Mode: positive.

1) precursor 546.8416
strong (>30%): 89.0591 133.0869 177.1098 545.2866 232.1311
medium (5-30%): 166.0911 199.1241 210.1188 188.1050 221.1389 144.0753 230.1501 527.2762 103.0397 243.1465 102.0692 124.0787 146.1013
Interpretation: Low-mass fragments fit 103.0397 C4H7O3+, 89.0591 C4H9O2+. Often a marker: 89.0591 (polyethylene glycol unit); isomers are possible. tR 212 s.

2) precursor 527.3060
strong (>30%): 133.0856 89.0597 [C4H9O2+] 177.1124 [C8H17O4+] 188.1036 166.0903
medium (5-30%): 527.3021 [C24H47O12+ precursor] 232.1307 144.0767 254.1445 210.1139 221.1379 [C10H21O5+] 309.1859 524.7752 90.0616 124.0810 87.0444 [C4H7O2+] 131.0694 [C6H11O3+] 117.0890
Interpretation: Ion formula probably C24H47O12+. This scan alone may not settle the call. Confidence 0.89. tR 208 s.
Structure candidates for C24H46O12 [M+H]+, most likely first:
  0.11 C#COCCOCCOCCOCCOCCOCCOCCOCCOCCOCCOCCO
  0.05 C=C(C)C(=O)OCCOCCOCCOCCOCCOCCOCCOCCOCCOCCO
  0.84 other

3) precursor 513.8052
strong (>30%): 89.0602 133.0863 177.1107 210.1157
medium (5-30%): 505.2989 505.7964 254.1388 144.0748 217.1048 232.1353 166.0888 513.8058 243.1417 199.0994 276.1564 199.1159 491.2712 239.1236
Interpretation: Low-mass fragments fit 89.0602 C4H9O2+. Often a marker: 89.0602 (polyethylene glycol unit); isomers are possible. tR 208 s.

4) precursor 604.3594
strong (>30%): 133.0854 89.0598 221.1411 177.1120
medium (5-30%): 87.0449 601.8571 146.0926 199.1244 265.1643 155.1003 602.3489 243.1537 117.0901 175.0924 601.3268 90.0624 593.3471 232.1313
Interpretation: Low-mass fragments fit 89.0598 C4H9O2+, 87.0449 C4H7O2+. Often a marker: 89.0598 (polyethylene glycol unit); isomers are possible. tR 216 s.

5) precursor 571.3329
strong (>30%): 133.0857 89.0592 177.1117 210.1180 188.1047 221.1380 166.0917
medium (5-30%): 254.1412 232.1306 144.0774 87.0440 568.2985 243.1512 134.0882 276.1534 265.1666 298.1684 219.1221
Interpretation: Low-mass fragments fit 89.0592 C4H9O2+, 87.0440 C4H7O2+. Often a marker: 89.0592 (polyethylene glycol unit); isomers are possible. tR 213 s.

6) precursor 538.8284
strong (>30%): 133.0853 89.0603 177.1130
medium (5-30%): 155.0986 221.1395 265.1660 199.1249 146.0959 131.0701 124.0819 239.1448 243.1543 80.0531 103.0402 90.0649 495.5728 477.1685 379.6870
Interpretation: Low-mass fragments fit 146.0959 C10H12N+, 89.0603 C4H9O2+. Often a marker: 89.0603 (polyethylene glycol unit); isomers are possible. tR 212 s.

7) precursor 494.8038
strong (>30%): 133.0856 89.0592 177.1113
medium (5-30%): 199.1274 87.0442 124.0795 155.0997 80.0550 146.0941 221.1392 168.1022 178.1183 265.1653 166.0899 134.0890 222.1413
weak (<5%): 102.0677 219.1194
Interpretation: Low-mass fragments fit 89.0592 C4H9O2+, 87.0442 C4H7O2+. Often a marker: 89.0592 (polyethylene glycol unit); isomers are possible. tR 207 s.

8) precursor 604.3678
strong (>30%): 133.0865 177.1132 89.0594 [C4H9O2+] 221.1389 [C10H21O5+] 243.1519 155.0996
medium (5-30%): 199.1266 602.3603 265.1651 [C12H25O6+] 87.0429 [C4H7O2+] 601.8616 131.0715 134.0926 178.1157 602.8548 593.8552 190.1193 283.1774
Interpretation: Ion formula probably C30H54NO11+. This scan alone may not settle the call. Confidence 0.89. tR 217 s.

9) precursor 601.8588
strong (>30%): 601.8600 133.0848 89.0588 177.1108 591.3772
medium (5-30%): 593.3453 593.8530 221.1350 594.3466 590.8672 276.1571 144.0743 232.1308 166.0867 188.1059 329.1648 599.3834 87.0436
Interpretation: Low-mass fragments fit 166.0867 C9H12NO2+, 89.0588 C4H9O2+, 87.0436 C4H7O2+. Often a marker: 89.0588 (polyethylene glycol unit); isomers are possible. tR 215 s.

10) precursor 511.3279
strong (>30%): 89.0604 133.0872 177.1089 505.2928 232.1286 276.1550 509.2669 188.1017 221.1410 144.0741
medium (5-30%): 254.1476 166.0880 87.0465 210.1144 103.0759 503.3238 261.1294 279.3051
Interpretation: Ion formula probably C28H47O8+. This scan alone may not settle the call. Some main peaks are unassigned, so the spectrum may be mixed. tR 208 s.

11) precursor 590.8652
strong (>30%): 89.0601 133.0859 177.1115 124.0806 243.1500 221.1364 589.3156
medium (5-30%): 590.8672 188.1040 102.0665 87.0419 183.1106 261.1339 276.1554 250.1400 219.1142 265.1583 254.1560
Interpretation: Low-mass fragments fit 89.0601 C4H9O2+. Often a marker: 89.0601 (polyethylene glycol unit); isomers are possible. tR 217 s.

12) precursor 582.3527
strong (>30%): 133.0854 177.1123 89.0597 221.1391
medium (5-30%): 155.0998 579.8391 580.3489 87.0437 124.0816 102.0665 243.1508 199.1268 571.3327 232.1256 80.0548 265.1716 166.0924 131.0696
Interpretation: Low-mass fragments fit 89.0597 C4H9O2+, 87.0437 C4H7O2+. Often a marker: 89.0597 (polyethylene glycol unit); isomers are possible. tR 215 s.

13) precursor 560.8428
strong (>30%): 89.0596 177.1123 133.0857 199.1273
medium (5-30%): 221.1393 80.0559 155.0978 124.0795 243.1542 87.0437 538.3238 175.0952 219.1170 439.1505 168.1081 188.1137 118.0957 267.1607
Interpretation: Low-mass fragments fit 89.0596 C4H9O2+, 87.0437 C4H7O2+. Often a marker: 89.0596 (polyethylene glycol unit); isomers are possible. tR 214 s.

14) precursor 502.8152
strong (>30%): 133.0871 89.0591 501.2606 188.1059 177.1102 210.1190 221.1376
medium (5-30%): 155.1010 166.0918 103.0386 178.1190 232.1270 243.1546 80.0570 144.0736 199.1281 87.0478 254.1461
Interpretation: Low-mass fragments fit 103.0386 C4H7O3+, 89.0591 C4H9O2+. Often a marker: 89.0591 (polyethylene glycol unit); isomers are possible. tR 208 s.

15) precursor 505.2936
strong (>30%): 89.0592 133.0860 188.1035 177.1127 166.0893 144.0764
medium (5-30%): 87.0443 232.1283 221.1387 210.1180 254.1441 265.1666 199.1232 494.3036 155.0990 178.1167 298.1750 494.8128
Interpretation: Low-mass fragments fit 89.0592 C4H9O2+, 87.0443 C4H7O2+. Often a marker: 89.0592 (polyethylene glycol unit); isomers are possible. tR 207 s.

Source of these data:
Organism or sample type: Homo sapiens
Mass spectrometer: maXis
Study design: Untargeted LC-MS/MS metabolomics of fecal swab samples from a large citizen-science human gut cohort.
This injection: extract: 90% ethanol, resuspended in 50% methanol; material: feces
Study: AmericanGut3K dataset
